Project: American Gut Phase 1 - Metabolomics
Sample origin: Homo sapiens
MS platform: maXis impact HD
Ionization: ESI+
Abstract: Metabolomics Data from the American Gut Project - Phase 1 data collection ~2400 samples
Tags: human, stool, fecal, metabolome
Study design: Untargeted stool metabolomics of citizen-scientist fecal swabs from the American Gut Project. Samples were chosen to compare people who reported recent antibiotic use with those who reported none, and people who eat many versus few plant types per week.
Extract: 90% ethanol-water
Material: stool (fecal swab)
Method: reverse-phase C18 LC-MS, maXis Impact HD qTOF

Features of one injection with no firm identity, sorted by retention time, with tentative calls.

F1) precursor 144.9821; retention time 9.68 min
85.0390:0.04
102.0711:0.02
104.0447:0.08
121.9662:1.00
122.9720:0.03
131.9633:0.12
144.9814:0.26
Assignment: Reads as inorganic or metal-containing ion. Confidence 0.80.

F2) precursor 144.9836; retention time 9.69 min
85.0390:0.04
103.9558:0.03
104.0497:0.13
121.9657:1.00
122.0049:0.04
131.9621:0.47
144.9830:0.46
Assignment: Best ion formula, uncertain: C5H2N2NaS+. This scan alone may not settle the call. Much of the strong signal is not assigned to this ion.

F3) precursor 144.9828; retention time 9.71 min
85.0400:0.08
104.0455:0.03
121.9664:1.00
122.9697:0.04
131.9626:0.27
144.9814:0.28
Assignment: Reads as inorganic or metal-containing ion. Confidence 0.80.

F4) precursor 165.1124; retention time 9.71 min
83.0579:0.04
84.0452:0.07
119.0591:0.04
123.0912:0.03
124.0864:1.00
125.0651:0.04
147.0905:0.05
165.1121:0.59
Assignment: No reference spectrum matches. No confident formula. Small ions: 124.0864 C6H10N3+.

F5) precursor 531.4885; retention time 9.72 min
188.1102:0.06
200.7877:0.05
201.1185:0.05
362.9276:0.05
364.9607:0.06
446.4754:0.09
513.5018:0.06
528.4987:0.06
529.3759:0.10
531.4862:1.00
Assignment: Best ion formula, uncertain: C32H64N2NaO2+. Another ion of the same compound would help confirm this.

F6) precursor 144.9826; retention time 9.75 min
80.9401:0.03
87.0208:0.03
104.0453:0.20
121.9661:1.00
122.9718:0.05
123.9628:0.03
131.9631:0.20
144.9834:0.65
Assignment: Reads as inorganic or metal-containing ion. Confidence 0.80.

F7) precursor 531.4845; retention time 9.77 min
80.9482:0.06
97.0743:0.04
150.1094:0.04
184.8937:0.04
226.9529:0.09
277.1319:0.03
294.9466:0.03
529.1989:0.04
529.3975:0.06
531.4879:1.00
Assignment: Best ion formula, uncertain: C32H64N2NaO2+. Another ion of the same compound would help confirm this.

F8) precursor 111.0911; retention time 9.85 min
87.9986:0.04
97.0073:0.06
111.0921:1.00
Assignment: Best ion formula, uncertain: C6H11N2+.

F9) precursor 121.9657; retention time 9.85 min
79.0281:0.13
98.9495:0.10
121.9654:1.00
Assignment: Reads as inorganic or metal-containing ion. This scan alone may not settle the call. Confidence 0.68.

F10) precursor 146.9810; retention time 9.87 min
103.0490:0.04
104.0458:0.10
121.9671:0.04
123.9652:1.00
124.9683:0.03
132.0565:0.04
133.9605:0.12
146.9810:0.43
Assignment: Reads as inorganic or metal-containing ion. Confidence 0.80.

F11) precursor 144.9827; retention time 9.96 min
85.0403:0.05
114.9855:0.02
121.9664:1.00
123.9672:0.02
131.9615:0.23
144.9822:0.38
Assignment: Reads as inorganic or metal-containing ion. Confidence 0.80.

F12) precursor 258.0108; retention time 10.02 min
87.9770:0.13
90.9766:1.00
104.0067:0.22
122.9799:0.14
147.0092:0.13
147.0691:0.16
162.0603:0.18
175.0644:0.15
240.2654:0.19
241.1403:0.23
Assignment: Reads as inorganic or metal-containing ion. This scan alone may not settle the call. Confidence 0.59.

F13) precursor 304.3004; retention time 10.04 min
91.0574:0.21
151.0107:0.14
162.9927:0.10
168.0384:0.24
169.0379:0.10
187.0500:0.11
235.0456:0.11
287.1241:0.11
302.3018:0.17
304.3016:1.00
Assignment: Best ion formula, uncertain: C21H38N+. This scan alone may not settle the call.

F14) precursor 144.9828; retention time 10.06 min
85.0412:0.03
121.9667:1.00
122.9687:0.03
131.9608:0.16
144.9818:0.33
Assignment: Reads as inorganic or metal-containing ion. Confidence 0.80.

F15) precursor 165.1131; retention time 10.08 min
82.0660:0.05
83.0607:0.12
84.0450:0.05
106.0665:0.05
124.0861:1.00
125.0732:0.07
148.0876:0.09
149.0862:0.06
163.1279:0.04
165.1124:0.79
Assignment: The ion is C8H13N4+. This scan alone may not settle the call.

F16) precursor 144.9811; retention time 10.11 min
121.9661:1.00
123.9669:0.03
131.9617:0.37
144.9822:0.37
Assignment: Reads as inorganic or metal-containing ion. Confidence 0.80.

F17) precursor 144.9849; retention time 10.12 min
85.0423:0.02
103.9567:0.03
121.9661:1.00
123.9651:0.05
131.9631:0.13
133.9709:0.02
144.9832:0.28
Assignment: Reads as inorganic or metal-containing ion. This scan alone may not settle the call. Confidence 0.71.

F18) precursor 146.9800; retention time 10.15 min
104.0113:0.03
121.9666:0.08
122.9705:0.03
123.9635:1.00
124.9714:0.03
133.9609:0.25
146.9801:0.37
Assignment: Reads as inorganic or metal-containing ion. Confidence 0.80.

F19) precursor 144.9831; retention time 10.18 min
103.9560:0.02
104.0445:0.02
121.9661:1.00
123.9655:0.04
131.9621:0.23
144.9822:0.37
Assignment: Reads as inorganic or metal-containing ion. Confidence 0.80.

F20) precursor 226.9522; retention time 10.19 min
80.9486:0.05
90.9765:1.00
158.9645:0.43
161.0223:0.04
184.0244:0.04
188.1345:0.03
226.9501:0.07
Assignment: Reads as inorganic or metal-containing ion. Confidence 0.80.

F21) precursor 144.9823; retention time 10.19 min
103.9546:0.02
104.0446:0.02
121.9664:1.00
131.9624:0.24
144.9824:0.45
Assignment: Best ion formula, uncertain: C5H2N2NaS+. This scan alone may not settle the call. Much of the strong signal is not assigned to this ion.

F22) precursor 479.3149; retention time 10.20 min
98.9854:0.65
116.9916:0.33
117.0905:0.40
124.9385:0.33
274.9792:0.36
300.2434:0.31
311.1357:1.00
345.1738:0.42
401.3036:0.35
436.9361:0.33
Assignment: Best ion formula, uncertain: C24H48O7P+. This scan alone may not settle the call.

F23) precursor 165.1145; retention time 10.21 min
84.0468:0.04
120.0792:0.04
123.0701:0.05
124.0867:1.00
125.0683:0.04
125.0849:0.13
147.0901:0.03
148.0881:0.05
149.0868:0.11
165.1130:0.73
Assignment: Best ion formula, uncertain: C8H13N4+. This scan alone may not settle the call. Confidence 0.87.
Peak formulas, by exact mass: 165.1130 = C8H13N4+ precursor; 148.0881 = C8H10N3+ (NH3 lost); 124.0867 = C6H10N3+ (C2H3N lost)

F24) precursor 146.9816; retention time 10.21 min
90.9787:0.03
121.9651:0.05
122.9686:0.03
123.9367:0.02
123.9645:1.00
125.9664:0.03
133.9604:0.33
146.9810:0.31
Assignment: Reads as inorganic or metal-containing ion. Confidence 0.80.

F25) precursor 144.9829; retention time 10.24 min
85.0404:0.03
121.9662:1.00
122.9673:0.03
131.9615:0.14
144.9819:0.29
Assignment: Reads as inorganic or metal-containing ion. Confidence 0.80.

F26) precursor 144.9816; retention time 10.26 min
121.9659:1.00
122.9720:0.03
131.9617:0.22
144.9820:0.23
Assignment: Reads as inorganic or metal-containing ion. Confidence 0.80.

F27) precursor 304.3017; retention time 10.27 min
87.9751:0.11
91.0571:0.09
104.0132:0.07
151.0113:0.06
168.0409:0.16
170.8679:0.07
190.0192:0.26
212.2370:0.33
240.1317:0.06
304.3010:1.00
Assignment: The ion is C21H38N+. This scan alone may not settle the call.

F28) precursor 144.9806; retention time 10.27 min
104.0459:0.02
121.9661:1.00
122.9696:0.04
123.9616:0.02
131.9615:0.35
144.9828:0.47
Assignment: Reads as inorganic or metal-containing ion. Confidence 0.80.

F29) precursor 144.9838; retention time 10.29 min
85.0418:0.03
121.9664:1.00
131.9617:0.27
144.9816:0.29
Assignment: Best ion formula, uncertain: C5H2N2NaS+. This scan alone may not settle the call. Much of the strong signal is not assigned to this ion.

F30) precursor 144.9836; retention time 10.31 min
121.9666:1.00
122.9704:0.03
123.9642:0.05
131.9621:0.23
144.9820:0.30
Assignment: Best ion formula, uncertain: C5H2N2NaS+. This scan alone may not settle the call. Much of the strong signal is not assigned to this ion.
